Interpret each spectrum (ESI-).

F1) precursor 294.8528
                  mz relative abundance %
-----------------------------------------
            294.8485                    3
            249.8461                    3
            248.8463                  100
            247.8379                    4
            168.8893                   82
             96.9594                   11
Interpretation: Reads as inorganic or metal-containing ion. CE 25.

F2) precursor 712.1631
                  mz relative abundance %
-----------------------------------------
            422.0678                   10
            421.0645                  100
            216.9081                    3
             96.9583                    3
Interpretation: [M-H]- of C23H39NO22S; a weak lead is N-acetylneuraminlactose sulfate, CC(=O)NC1C(O)CC(OC2C(O)C(COS(=O)(=O)O)OC(OC3C(CO)OC(O)C(O)C3O)C2O)(C(=O)O)OC1C(O)C(O)CO or something close to it. CE 20.
Chance of each structure for C23H39NO22S [M-H]-: N-acetylneuraminlactose sulfate, CC(=O)NC1C(O)CC(OC2C(O)C(COS(=O)(=O)O)OC(OC3C(CO)OC(O)C(O)C3O)C2O)(C(=O)O)OC1C(O)C(O)CO 15% | CC(=O)NC1C(O)CC(OC2C(O)C(COS(=O)(=O)O)OC(OCC3OC(O)C(O)C(O)C3O)C2O)(C(=O)O)OC1C(O)C(O)CO 6% | CC(=O)NC1C(O)CC(OC2C(O)C(CO)OC(OC3C(COS(=O)(=O)O)OC(O)C(O)C3O)C2O)(C(=O)O)OC1C(O)C(O)CO (in silico) 3% | none of these 76%

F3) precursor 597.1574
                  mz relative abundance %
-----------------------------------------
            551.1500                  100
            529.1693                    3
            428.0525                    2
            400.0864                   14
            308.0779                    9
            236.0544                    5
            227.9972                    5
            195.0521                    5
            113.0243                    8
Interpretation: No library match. No formula scored well. Mass differences fit CH2O2 to 551.1500. Fragments with one fitting formula: 113.0243 C5H5O3-. CE 20.

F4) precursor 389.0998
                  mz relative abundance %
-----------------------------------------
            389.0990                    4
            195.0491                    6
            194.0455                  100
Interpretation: Tentative composition C18H17N2O8-. CE 10.
Annotated peaks: 389.0990 = precursor | 194.0455 = C9H8NO4-

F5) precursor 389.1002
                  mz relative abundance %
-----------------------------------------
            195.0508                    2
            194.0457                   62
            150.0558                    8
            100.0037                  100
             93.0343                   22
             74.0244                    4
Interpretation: Tentative composition C18H17N2O8-. CE 30.
Annotated peaks: 194.0457 = C9H8NO4- | 150.0558 = C8H8NO2- | 100.0037 = C3H2NO3- | 93.0343 = C6H5O-

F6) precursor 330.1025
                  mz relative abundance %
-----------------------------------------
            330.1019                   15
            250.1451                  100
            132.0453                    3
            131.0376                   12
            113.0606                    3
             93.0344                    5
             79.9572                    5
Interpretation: Tentative composition C14H20NO6S-. CE 40.
Annotated peaks: 330.1019 = precursor | 250.1451 = C14H20NO3- | 131.0376 = C8H5NO-• | 93.0344 = C6H5O-

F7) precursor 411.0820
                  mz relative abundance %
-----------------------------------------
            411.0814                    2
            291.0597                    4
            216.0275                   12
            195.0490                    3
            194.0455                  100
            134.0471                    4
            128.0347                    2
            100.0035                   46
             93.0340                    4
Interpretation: Tentative composition C18H16N2NaO8-. Another ion of the same compound would help confirm this. CE 25.
Annotated peaks: 411.0814 = precursor | 291.0597 = C11H12N2NaO6- | 216.0275 = C9H7NNaO4- | 194.0455 = C9H8NO4- | 134.0471 = C4H8NO4- | 100.0035 = C3H2NO3- | 93.0340 = C6H5O-

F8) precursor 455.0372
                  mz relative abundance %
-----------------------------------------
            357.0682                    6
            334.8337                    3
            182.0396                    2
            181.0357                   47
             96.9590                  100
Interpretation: Reads as inorganic or metal-containing ion. CE 30.

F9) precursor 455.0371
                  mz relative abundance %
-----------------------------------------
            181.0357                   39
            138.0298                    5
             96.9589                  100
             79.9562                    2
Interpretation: Reads as inorganic or metal-containing ion. CE 50.

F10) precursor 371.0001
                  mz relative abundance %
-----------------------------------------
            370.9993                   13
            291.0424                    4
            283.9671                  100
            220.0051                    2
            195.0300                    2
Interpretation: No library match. Candidate ion formulas, none certain: C13H11N2O7S2- 0.16. CE 20.

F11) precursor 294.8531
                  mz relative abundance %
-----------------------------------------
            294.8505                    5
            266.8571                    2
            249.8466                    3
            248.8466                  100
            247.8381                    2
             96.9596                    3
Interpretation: Reads as inorganic or metal-containing ion. CE 10.

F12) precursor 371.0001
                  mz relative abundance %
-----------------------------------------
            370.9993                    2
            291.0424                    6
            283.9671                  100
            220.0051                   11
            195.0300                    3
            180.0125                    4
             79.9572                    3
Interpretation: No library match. Candidate ion formulas, none certain: C13H11N2O7S2- 0.17. CE 25.

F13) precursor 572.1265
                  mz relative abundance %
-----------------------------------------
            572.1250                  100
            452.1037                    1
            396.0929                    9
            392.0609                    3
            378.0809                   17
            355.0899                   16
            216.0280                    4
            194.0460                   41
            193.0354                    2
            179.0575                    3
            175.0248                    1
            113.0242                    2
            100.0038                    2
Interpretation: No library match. Candidate ion formulas, none certain: C23H26NO16- 0.46. Mass differences fit C6H8O6 to 396.0929. CE 15.

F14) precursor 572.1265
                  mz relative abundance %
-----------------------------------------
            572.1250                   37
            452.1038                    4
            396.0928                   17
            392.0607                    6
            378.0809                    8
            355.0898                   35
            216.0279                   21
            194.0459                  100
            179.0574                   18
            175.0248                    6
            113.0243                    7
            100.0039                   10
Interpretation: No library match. Candidate ion formulas, none certain: C23H26NO16- 0.48. Mass differences fit C6H8O6 to 396.0928. Fragments with one fitting formula: 113.0243 C5H5O3-, 100.0039 C3H2NO3-. CE 20.

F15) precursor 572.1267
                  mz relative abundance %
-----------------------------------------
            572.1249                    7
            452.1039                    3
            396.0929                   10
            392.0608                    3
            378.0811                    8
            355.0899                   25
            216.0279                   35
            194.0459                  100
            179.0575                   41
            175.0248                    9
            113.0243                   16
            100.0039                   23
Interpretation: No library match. Candidate ion formulas, none certain: C23H26NO16- 0.55. If right, neutral C23H27NO16, [M-H]-. Assuming C23H26NO16-: main product ions: 396.0929 C17H18NO10-, 378.0811 C17H16NO9-, 355.0899 C12H19O12-, 194.0459 C9H8NO4-, 179.0575 C6H11O6-, 175.0248 C6H7O6-, 113.0243 C5H5O3-, 100.0039 C3H2NO3-. Mass differences fit C6H8O6 to 396.0929. CE 25.

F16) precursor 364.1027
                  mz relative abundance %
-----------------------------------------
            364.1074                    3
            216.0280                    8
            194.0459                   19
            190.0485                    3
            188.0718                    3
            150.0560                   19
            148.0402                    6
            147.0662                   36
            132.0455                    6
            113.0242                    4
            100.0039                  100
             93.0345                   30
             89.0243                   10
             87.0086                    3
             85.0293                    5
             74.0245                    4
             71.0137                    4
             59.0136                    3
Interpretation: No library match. Candidate ion formulas, none certain: C17H18NO8- 0.19. Fragments with one fitting formula: 100.0039 C3H2NO3-, 89.0243 C3H5O3-. CE 40.

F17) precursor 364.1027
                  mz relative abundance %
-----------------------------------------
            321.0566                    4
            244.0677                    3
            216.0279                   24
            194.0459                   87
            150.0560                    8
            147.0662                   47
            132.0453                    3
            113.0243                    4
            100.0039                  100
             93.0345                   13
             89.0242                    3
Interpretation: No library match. Candidate ion formulas, none certain: C17H18NO8- 0.26. Fragments with one fitting formula: 100.0039 C3H2NO3-. CE 30.

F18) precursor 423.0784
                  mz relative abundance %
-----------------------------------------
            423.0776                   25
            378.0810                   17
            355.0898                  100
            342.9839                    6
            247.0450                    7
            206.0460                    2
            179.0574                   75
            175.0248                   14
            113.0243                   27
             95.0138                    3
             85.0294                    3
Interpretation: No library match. Candidate ion formulas, none certain: C20H15N4O5S- 0.16. Fragments with one fitting formula: 113.0243 C5H5O3-. Commonly read as 113.0243 (hexuronic acid or hexose fragment), though other structures fit. CE 20.

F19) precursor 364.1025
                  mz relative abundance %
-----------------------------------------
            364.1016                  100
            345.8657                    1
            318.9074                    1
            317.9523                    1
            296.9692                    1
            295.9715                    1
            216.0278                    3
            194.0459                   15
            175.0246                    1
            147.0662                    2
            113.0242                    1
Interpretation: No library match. Candidate ion formulas, none certain: C17H18NO8- 0.30. CE 10.

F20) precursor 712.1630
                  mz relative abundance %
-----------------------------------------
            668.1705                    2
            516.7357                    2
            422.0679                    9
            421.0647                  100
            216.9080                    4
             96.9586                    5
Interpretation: [M-H]- of C23H39NO22S; a weak lead is N-acetylneuraminlactose sulfate, CC(=O)NC1C(O)CC(OC2C(O)C(COS(=O)(=O)O)OC(OC3C(CO)OC(O)C(O)C3O)C2O)(C(=O)O)OC1C(O)C(O)CO or something close to it. CE 25.
Chance of each structure for C23H39NO22S [M-H]-: N-acetylneuraminlactose sulfate, CC(=O)NC1C(O)CC(OC2C(O)C(COS(=O)(=O)O)OC(OC3C(CO)OC(O)C(O)C3O)C2O)(C(=O)O)OC1C(O)C(O)CO 15% | CC(=O)NC1C(O)CC(OC2C(O)C(COS(=O)(=O)O)OC(OCC3OC(O)C(O)C(O)C3O)C2O)(C(=O)O)OC1C(O)C(O)CO 6% | CC(=O)NC1C(O)CC(OC2C(O)C(CO)OC(OC3C(COS(=O)(=O)O)OC(O)C(O)C3O)C2O)(C(=O)O)OC1C(O)C(O)CO (in silico) 3% | none of these 76%

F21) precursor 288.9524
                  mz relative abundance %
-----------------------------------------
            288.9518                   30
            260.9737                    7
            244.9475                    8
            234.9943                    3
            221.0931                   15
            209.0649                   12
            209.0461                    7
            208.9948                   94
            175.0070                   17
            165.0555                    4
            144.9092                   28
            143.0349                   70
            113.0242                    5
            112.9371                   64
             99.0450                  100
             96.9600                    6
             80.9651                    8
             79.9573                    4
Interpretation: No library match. No formula scored well. Mass differences fit SO3 to 208.9948. CE 25.

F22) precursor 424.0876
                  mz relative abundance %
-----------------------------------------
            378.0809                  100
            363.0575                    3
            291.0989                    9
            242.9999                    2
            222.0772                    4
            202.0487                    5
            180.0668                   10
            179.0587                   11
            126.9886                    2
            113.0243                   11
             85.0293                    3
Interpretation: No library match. Candidate ion formulas, none certain: C14H22N3O8S2- 0.25. Mass differences fit CH2O2 to 378.0809. Fragments with one fitting formula: 113.0243 C5H5O3-. CE 30.

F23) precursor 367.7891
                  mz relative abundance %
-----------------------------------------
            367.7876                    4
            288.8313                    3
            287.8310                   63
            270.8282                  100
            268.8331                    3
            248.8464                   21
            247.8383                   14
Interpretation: Reads as inorganic or metal-containing ion. CE 20.

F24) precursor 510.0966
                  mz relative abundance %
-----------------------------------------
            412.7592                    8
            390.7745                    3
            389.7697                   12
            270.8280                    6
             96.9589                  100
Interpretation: Reads as inorganic or metal-containing ion. CE 30.

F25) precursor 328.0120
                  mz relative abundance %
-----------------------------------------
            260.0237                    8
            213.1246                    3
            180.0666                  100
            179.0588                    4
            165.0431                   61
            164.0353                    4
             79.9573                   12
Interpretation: Tentative composition C10H11NNaO8S-. Another ion of the same compound would help confirm this. CE 40.
Annotated peaks: 260.0237 = C9H10NO6S- | 180.0666 = C9H10NO3- | 165.0431 = C8H7NO3-•

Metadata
Species named by the depositors: Homo sapiens
Data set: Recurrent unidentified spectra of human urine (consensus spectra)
